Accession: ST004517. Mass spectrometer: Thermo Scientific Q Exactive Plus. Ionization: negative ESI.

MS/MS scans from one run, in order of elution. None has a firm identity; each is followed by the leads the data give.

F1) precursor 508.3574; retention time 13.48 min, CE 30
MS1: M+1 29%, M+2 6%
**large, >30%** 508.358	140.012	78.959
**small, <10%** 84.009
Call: [M-H]- of C29H52NO4P; best candidate, uncertain: CC(C)CCCC(C)C1CCC2C3CC=C4CC(OP(=O)(O)OCCN)CCC4(C)C3CCC12C. This scan alone may not settle the call. Confidence 0.53.
Possible structures for C29H52NO4P [M-H]- (probability): CC(C)CCCC(C)C1CCC2C3CC=C4CC(OP(=O)(O)OCCN)CCC4(C)C3CCC12C 53%; not listed 47%

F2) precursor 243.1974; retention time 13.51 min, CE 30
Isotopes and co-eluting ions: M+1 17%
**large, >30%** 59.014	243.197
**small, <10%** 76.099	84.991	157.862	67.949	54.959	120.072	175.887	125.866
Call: Ion formula probably C14H27O3-. Confidence 0.85.

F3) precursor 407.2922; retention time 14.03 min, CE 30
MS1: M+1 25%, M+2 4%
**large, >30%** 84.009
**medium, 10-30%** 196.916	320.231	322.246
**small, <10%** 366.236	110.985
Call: Tentative formulas, best first: C23H39N2O4- (36% of fragment height). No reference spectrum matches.

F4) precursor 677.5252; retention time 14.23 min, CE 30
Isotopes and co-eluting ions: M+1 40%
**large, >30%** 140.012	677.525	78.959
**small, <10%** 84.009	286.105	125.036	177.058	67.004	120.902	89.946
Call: Main product ions: 140.012 C2H7NO4P-, 78.959 O3P-. Probably PE-Cer 34:0;O3, C36H75N2O7P, as [M-H]-. Confidence 0.83.

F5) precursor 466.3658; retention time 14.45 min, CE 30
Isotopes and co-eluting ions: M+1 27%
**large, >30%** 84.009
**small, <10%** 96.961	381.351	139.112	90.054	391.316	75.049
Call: Tentative formulas, best first: C26H48N3O4- (53% of fragment height). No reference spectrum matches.

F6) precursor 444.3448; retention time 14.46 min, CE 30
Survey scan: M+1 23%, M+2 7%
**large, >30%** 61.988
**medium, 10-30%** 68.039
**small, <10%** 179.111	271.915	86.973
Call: Tentative formulas, best first: C23H46N3O5- (51% of fragment height). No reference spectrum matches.

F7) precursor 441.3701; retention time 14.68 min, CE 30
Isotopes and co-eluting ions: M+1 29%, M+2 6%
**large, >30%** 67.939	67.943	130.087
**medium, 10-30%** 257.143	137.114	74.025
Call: No formula scored well. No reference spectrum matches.

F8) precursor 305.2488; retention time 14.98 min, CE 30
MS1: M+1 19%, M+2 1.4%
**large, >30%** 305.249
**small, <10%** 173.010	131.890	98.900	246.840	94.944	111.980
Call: Ion formula probably C20H33O2-.

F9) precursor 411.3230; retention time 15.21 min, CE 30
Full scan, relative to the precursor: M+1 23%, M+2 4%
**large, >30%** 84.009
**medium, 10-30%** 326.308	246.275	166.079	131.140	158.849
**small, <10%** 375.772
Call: Tentative formulas, best first: C23H43N2O4- (45% of fragment height). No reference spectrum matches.

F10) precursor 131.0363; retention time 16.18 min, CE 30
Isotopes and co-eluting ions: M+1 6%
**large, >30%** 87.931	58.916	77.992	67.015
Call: Ion formula probably C6H3N4-. Some main peaks are unassigned, so the spectrum may be mixed.

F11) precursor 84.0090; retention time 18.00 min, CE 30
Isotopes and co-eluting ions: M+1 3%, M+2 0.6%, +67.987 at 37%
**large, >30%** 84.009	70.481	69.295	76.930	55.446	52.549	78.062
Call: Ion formula probably C3H2NO2-. May be an in-source fragment. Some main peaks are unassigned, so the spectrum may be mixed.
